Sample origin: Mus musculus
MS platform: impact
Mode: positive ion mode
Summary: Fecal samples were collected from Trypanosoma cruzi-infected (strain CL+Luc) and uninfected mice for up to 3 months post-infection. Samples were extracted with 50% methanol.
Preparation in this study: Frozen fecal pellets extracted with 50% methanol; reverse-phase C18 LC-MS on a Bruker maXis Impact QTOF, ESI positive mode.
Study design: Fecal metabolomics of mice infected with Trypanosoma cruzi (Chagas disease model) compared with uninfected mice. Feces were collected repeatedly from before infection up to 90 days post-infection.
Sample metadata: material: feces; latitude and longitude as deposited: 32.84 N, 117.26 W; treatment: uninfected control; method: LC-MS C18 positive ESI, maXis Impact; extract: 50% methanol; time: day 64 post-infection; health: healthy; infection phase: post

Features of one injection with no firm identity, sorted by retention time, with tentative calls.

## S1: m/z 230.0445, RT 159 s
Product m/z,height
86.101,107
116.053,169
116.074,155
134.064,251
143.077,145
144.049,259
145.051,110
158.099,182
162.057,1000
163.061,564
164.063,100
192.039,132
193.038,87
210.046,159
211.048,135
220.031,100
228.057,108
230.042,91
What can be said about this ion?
Best ion formula, uncertain: C10H9NNaO4+. This ion alone may not settle the call. Much of the strong signal is not assigned to this ion.

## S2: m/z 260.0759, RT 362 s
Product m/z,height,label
130.068,34,
158.063,31,
159.071,35,
174.041,29,
175.048,63,
200.072,63,C12H10NO2+ (C2H4S lost)
202.033,21,
203.042,263,
204.048,44,
212.072,50,C13H10NO2+ (CH4S lost)
216.050,173,C12H10NOS+ (C2H4O lost)
217.056,41,
228.049,37,
230.030,118,C12H8NO2S+ (C2H6 lost)
245.053,1000,
246.056,95,
247.048,34,
260.075,78,C14H14NO2S+ precursor
Identity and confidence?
Ion C14H14NO2S+, likely [M+H]+ of C14H13NO2S; structure open.

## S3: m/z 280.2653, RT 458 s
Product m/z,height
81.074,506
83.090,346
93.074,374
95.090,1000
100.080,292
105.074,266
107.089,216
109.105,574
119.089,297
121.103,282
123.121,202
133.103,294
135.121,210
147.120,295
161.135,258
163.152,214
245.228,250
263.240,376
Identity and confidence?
Neutral losses: NH3 to 263.240, H2O + NH3 to 245.228.

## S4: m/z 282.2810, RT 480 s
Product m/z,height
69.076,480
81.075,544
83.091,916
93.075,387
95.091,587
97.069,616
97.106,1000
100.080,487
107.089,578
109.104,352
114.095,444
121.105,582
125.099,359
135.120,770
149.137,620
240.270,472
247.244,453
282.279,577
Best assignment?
Neutral losses: H2O + NH3 to 247.244, C2H2O to 240.270.

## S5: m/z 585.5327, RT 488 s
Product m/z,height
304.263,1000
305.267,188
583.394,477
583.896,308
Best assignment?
Best ion formula, uncertain: C36H70N2NaO2+. This ion alone may not settle the call.

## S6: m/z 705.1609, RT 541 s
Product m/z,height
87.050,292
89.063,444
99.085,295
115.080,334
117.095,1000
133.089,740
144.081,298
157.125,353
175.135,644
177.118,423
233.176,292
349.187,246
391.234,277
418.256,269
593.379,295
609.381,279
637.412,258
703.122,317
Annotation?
No confident match or formula.
